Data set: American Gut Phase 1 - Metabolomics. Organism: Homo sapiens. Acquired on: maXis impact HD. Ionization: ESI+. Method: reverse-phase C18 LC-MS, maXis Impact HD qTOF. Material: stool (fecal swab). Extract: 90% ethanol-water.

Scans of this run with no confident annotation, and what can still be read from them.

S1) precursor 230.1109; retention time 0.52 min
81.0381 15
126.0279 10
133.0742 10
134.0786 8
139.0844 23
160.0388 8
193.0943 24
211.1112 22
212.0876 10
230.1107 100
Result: Unassigned.

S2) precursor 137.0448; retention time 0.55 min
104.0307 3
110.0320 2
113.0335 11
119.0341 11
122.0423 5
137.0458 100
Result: Best ion formula, uncertain: C5H5N4O+. A better scan would help confirm this.

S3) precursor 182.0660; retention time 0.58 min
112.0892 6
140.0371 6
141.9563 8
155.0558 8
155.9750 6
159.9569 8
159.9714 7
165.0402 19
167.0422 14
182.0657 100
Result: Mass differences fit NH3 to 165.0402, HCN to 155.0558.

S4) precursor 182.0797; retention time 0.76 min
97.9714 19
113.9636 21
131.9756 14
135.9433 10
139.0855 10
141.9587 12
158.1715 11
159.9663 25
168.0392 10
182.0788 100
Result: Unknown.

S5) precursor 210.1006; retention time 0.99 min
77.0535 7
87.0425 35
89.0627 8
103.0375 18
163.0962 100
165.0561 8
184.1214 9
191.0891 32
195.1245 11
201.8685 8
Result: Not annotated.

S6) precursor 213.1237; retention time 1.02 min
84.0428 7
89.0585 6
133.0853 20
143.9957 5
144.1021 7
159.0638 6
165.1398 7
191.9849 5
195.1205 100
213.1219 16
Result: Fragments with one fitting formula: 144.1021 C7H14NO2+, 89.0585 C4H9O2+.

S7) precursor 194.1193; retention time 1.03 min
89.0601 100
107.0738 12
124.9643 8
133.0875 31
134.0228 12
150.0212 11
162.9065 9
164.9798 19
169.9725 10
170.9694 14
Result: C11H16NO2+; most likely C11H15NO2 as [M+H]+. No structure assigned. Estimated probability 0.72.

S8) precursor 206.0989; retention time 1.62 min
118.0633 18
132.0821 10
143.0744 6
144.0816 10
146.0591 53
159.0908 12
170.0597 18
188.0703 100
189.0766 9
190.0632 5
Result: [M+H]+ of C11H12N2O2; best candidate, uncertain: Tryptophan, NC(Cc1c[nH]c2ccccc12)C(=O)O. What was isolated is the M+1 isotope of that ion. Estimated probability 0.67.

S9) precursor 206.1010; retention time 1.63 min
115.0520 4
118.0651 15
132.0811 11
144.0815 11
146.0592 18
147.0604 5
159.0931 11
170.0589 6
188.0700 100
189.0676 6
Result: [M+H]+ of C11H12N2O2; best candidate, uncertain: Tryptophan, NC(Cc1c[nH]c2ccccc12)C(=O)O. What was isolated is the M+1 isotope of that ion. Estimated probability 0.70.

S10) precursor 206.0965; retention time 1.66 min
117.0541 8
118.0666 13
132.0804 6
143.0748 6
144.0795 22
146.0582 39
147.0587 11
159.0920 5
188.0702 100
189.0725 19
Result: No annotation.

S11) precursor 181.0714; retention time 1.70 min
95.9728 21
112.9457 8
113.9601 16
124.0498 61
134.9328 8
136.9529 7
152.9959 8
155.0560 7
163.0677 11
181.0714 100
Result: Tentatively Theophylline, Cn1c(=O)c2[nH]cnc2n(C)c1=O or a related isomer (C7H8N4O2, [M+H]+).

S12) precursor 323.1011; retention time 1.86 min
145.0194 14
181.0342 10
207.0533 22 <C13H7N2O+>
233.0718 14
251.0854 25
252.0872 9
277.0949 100 <C17H13N2O2+ (loss of CH2O2)>
278.0995 18
295.1116 15
321.1504 9
Result: Best ion formula, uncertain: C18H15N2O4+. A better scan would help confirm this. Estimated probability 0.77.

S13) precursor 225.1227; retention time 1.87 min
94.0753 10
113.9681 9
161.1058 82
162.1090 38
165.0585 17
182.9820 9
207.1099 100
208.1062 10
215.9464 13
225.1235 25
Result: C11H17N2O3+; most likely C11H16N2O3 as [M+H]+. No structure assigned.

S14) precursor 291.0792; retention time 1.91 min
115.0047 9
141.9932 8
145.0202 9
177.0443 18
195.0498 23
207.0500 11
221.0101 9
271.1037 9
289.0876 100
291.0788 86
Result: Unknown.

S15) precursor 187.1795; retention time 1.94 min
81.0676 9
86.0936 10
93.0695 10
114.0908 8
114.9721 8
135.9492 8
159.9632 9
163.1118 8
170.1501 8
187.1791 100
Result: The ion is C10H23N2O+. A better scan would help confirm this.

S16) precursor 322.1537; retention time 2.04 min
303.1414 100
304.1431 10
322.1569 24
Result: Best ion formula, uncertain: C19H20N3O2+. A better scan would help confirm this.

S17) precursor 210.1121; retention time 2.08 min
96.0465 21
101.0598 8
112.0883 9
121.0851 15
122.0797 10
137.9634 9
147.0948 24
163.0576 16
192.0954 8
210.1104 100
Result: Best ion formula, uncertain: C11H16NO3+.

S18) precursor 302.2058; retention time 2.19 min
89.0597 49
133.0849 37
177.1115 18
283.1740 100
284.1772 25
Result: Likely magnesium adduct ion: MgC16H31O2Na+. Estimated probability 0.53.

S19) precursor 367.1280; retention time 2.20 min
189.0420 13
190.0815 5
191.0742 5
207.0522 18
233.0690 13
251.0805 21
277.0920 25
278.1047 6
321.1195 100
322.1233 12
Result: Best ion formula, uncertain: C20H19N2O5+. A better scan would help confirm this.

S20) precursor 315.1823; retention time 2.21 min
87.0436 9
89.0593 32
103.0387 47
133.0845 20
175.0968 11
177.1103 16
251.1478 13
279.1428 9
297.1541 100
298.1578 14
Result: Likely magnesium adduct ion: MgC15H31O3S+. Estimated probability 0.50.

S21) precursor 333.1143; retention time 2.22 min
175.1165 1
188.0709 1
189.0408 1
207.0532 1
217.1022 1 <C8H18NaO5+>
251.0772 2
275.1094 9
276.1101 1
278.8833 1
333.1138 100 <precursor>
Result: Best ion formula, uncertain: C12H22NaO9+. A better scan would help confirm this. Estimated probability 0.87.

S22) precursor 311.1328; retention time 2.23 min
89.0586 26 <C4H9O2+>
103.0391 100 <C4H7O3+>
119.0702 10 <C5H11O3+>
163.0968 9 <C7H15O4+>
177.1111 22 <C8H17O4+>
180.1042 8
191.0876 12
251.1454 9
265.1297 17
297.1550 31
Result: Best ion formula, uncertain: C12H23O9+. Estimated probability 0.80.
Structure candidates for C12H22O9 [M+H]+, most likely first: COC(=O)OCCOCCOCCOCCOC(=O)OC: 0.06; CC(=O)OCC(O)C(O)C(O)C(O)COC(=O)CC(C)O: 0.05; something else: 0.89

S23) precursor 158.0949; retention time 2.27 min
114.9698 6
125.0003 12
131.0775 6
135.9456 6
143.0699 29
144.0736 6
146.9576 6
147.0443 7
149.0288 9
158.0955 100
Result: Best ion formula, uncertain: C11H12N+. A better scan would help confirm this.

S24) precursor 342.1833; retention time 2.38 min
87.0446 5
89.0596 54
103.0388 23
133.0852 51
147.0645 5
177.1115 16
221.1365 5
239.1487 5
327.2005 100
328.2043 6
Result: Likely magnesium adduct ion: MgC18H28N3S+. Estimated probability 0.64.

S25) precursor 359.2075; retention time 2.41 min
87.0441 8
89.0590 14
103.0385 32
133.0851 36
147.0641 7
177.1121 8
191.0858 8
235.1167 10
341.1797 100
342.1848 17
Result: Likely magnesium adduct ion: MgC17H35O4S+. Estimated probability 0.81.

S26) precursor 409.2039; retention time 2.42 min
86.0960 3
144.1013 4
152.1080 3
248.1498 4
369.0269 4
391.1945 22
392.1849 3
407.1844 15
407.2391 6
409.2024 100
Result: Fragments with one fitting formula: 86.0960 C5H12N+. Ranked ion formulas (unconfirmed): C20H27F2N4O3+, score 0.09.

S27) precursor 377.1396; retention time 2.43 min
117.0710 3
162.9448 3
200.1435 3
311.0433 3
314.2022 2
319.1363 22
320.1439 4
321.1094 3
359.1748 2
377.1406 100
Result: Best ion formula, uncertain: C14H26NaO10+. A better scan would help confirm this.

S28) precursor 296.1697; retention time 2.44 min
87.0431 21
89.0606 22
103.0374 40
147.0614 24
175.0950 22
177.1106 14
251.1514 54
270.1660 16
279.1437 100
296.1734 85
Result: Mass differences fit NH3 to 279.1437. Fragments with one fitting formula: 87.0431 C4H7O2+.

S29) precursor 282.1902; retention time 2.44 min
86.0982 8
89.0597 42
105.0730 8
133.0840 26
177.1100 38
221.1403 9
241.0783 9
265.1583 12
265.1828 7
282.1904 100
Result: Best ion formula, uncertain: C12H28NO6+. A better scan would help confirm this.

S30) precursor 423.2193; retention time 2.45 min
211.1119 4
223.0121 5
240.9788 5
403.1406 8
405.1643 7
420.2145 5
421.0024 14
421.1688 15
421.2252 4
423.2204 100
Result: Unknown.

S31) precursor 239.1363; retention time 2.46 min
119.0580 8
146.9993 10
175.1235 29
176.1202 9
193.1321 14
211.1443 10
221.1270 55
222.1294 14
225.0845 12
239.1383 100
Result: Unknown.

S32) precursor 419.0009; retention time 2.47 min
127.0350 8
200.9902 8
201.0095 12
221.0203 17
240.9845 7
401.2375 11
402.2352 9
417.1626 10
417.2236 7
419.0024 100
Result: Best ion formula, uncertain: C12H19Cl3NaO8+. A better scan would help confirm this.

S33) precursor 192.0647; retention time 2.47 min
98.9133 5
128.0447 5
146.0600 100 <C9H8NO+ (loss of CH2O2)>
147.0623 12
167.9789 13
174.0521 32
175.0497 6
175.0993 5
177.0628 7
192.0657 36 <precursor>
Result: [M+H]+ of C10H9NO3; best candidate, uncertain: (2-oxo-2,3-dihydro-1H-indol-3-yl)acetic acid, O=C(O)CC1C(O)=Nc2ccccc21. A better scan would help confirm this. Estimated probability 0.57.
Structure candidates for C10H9NO3 [M+H]+, most likely first: (2-oxo-2,3-dihydro-1H-indol-3-yl)acetic acid, O=C(O)CC1C(O)=Nc2ccccc21: 0.57; 5-hydroxyindole-3-acetic acid, O=C(O)Cc1c[nH]c2ccc(O)cc12: 0.04; something else: 0.39

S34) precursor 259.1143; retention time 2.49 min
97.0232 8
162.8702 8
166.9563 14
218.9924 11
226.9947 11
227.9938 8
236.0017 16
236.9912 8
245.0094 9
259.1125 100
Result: Best ion formula, uncertain: C10H20NaO6+. Another ion of the same compound would help confirm this.
